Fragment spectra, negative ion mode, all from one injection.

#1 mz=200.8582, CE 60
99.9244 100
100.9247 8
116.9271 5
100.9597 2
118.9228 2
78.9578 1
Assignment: Likely inorganic or metal-containing ion. Confidence 0.80. Eluted at 13.0 min.

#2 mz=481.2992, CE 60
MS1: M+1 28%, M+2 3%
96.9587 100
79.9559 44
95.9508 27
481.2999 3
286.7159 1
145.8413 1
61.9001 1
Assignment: Ion formula probably C27H45O5S-. Eluted at 12.9 min.

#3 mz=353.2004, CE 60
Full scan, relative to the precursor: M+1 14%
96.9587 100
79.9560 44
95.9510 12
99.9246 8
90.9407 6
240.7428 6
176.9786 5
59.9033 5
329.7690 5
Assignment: Ion formula probably C16H33O6S-. Another ion of the same compound would help confirm this. Eluted at 12.8 min.

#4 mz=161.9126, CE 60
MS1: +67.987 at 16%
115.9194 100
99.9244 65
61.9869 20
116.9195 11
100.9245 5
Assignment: Likely inorganic or metal-containing ion. Confidence 0.80. Eluted at 12.8 min.

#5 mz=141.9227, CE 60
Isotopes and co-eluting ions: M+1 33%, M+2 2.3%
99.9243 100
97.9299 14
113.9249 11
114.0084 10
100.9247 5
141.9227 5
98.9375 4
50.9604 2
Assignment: Likely inorganic or metal-containing ion. Confidence 0.80. Eluted at 12.8 min.

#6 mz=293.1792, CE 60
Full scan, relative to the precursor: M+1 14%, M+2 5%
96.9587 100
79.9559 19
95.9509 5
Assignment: The ion is C14H29O4S-. This scan alone may not settle the call. Eluted at 12.9 min.

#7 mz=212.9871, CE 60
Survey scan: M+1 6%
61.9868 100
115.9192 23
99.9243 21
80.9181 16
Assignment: Likely inorganic or metal-containing ion. Confidence 0.80. Eluted at 12.9 min.

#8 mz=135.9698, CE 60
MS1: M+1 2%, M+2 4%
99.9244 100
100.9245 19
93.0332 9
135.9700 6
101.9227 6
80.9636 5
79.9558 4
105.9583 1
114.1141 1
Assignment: Likely inorganic or metal-containing ion. Confidence 0.80. Eluted at 13.0 min.

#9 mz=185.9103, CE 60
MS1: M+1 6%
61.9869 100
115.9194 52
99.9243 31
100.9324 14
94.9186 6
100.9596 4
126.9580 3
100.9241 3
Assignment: Likely inorganic or metal-containing ion. Confidence 0.80. Eluted at 12.9 min.

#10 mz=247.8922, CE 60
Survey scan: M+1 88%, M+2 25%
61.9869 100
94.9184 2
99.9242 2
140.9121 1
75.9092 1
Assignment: Likely inorganic or metal-containing ion. This scan alone may not settle the call. Confidence 0.78. Eluted at 12.8 min.

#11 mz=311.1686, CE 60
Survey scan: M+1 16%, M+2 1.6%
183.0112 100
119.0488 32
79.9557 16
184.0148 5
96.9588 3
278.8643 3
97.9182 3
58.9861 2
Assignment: The ion is C17H27O3S-. This scan alone may not settle the call. Eluted at 12.8 min.

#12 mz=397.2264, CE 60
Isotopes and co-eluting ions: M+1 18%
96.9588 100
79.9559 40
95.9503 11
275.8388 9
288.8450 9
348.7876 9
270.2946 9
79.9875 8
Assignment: Ion formula probably C18H37O7S-. This spectrum alone may not be enough to confirm it. Eluted at 13.0 min.

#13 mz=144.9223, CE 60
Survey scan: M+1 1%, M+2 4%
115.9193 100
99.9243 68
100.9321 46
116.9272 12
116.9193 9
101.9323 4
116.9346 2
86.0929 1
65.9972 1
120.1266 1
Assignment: Likely inorganic or metal-containing ion. Confidence 0.80. Eluted at 12.9 min.

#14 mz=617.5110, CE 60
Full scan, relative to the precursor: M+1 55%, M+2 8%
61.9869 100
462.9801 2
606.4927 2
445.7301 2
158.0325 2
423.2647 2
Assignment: Likely inorganic or metal-containing ion. Confidence 0.65. Eluted at 12.8 min.

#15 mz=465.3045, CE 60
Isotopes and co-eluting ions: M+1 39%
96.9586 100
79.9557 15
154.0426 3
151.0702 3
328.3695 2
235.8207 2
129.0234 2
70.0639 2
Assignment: Tentatively cholesterol sulfate, CC(C)CCCC(C)C1CCC2C3CC=C4CC(OS(=O)(=O)O)CCC4(C)C3CCC12C (C27H46O4S, [M-H]-). Eluted at 13.0 min.

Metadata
Sample origin: Rattus norvegicus
MS platform: Thermo Q Exactive Orbitrap
Dose: 0.07875 g/kg body weight
Material: feces
Time: 2 weeks
Health: CCl4-induced liver fibrosis
Treatment: Rhododendron molle extract
Sample: concentration: 0.07875g/kg (body weight)
Dataset: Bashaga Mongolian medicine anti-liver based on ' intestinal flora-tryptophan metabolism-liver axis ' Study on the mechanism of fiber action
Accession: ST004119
